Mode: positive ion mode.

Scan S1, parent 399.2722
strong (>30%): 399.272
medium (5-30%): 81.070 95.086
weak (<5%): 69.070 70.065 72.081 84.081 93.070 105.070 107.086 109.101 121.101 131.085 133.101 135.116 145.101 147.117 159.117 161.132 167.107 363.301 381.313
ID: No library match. No confident formula. Fragments with one fitting formula: 107.086 C8H11+, 95.086 C7H11+, 81.070 C6H9+. Retention time: 3.5 min.

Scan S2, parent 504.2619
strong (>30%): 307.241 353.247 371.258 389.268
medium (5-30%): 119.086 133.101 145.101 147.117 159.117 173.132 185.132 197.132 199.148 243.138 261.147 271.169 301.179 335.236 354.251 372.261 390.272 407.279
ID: C24H42NO8S+; most likely C24H38O8S as [M+NH4]+. No structure assigned. Retention time: 3.5 min.

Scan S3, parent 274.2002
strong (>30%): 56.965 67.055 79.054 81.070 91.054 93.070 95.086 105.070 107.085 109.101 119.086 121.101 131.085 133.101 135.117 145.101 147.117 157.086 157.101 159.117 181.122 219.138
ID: Best ion formula, uncertain: C14H28NO4+. Estimated probability 0.78. Retention time: 3.5 min.

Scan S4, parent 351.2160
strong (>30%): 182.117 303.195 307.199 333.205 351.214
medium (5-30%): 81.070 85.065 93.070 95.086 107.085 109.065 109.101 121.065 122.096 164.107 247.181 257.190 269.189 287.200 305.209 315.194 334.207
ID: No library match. No confident formula. Neutral losses: H2O to 333.205, CH2O2 to 305.209, CH2O2 + H2O to 287.200. Fragments with one fitting formula: 122.096 C8H12N+, 95.086 C7H11+, 93.070 C7H9+. Retention time: 3.5 min.

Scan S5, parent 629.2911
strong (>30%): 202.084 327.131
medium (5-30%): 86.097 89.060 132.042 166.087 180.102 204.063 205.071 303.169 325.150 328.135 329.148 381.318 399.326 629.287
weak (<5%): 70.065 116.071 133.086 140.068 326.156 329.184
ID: Best ion formula, uncertain: C33H42N4NaO7+. Class: Tetrapyrroles and derivatives. Estimated probability 0.80. Retention time: 3.5 min.

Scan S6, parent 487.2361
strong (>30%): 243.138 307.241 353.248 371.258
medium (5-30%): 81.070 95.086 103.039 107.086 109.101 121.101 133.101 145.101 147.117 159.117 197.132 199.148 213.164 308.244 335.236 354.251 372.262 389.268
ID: C24H39O8S+; most likely C24H38O8S as [M+H]+. No structure assigned. Class: Steroids and steroid derivatives. Estimated probability 0.93. Retention time: 3.5 min.

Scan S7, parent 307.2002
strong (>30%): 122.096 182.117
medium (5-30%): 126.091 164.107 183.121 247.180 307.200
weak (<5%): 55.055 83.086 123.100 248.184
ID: Best ion formula, uncertain: C17H27N2O3+. Estimated probability 0.51. Retention time: 3.5 min.

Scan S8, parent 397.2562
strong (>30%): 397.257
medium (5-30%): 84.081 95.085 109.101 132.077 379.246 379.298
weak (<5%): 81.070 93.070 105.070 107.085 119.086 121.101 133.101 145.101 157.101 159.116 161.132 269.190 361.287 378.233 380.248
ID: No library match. No confident formula. Neutral losses: H2O to 379.246. Fragments with one fitting formula: 109.101 C8H13+, 95.085 C7H11+, 84.081 C5H10N+. Retention time: 3.5 min.

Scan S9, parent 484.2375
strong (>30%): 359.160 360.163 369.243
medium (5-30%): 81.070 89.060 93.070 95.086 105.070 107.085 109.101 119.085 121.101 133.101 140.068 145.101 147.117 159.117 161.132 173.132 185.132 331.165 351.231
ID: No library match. No confident formula. Fragments with one fitting formula: 107.085 C8H11+, 89.060 C4H9O2+, 81.070 C6H9+. Retention time: 3.5 min.

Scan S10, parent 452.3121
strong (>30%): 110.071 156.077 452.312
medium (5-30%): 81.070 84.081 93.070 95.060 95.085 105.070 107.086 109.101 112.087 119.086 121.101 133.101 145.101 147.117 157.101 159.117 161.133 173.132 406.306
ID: C24H42N3O5+; most likely C24H41N3O5 as [M+H]+. No structure assigned. Estimated probability 0.89. Retention time: 3.5 min.
Candidates for C24H41N3O5 [M+H]+, with the chance of each: O=C(O)CCCCCCCCCCCCCCCCC(=O)NC(Cc1cnc[nH]1)C(=O)O (in silico) (0.21) | not listed (0.79)

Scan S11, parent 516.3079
strong (>30%): 142.026
medium (5-30%): 81.070 84.081 89.060 95.085 110.071 126.022 156.077 310.180 464.282
weak (<5%): 93.070 107.086 109.101 116.070 119.086 121.101 133.101 135.117 147.117 159.117 180.102 185.132
ID: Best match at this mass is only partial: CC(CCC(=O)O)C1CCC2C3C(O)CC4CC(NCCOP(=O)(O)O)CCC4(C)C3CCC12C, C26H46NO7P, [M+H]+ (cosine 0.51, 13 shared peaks). No confident formula. Fragments with one fitting formula: 95.085 C7H11+, 89.060 C4H9O2+, 81.070 C6H9+. Retention time: 3.5 min.

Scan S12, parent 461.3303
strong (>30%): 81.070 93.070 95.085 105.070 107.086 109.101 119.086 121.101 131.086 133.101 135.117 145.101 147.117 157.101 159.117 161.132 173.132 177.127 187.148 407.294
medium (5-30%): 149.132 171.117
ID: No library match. No confident formula. Fragments with one fitting formula: 173.132 C13H17+, 159.117 C12H15+, 95.085 C7H11+. Retention time: 3.5 min.

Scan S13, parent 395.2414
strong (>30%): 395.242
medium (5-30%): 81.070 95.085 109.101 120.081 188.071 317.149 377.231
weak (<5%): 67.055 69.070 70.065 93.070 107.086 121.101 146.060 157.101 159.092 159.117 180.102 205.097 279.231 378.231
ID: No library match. No confident formula. Neutral losses: H2O to 377.231. Fragments with one fitting formula: 109.101 C8H13+, 95.085 C7H11+, 81.070 C6H9+. Retention time: 3.5 min.

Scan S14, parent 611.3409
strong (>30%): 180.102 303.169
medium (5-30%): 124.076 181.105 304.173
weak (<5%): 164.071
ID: Best ion formula, uncertain: C33H47N4O7+. Class: Tetrapyrroles and derivatives. Estimated probability 0.88. Retention time: 3.6 min.

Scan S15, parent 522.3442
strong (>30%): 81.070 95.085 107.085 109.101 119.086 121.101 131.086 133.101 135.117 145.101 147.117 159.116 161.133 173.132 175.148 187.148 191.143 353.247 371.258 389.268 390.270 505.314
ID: Best ion formula, uncertain: C29H48NO7+. Estimated probability 0.50. Retention time: 3.6 min.

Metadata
Sample origin: Mus musculus
MS platform: Q Exactive
Preparation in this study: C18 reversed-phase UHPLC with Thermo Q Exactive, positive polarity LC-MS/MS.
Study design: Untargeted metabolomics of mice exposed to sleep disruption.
Strain: C57BL/6N
Treatment: sleep disruption (group not specified)
Method: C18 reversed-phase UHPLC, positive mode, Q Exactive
Project: ONR MouseStudy
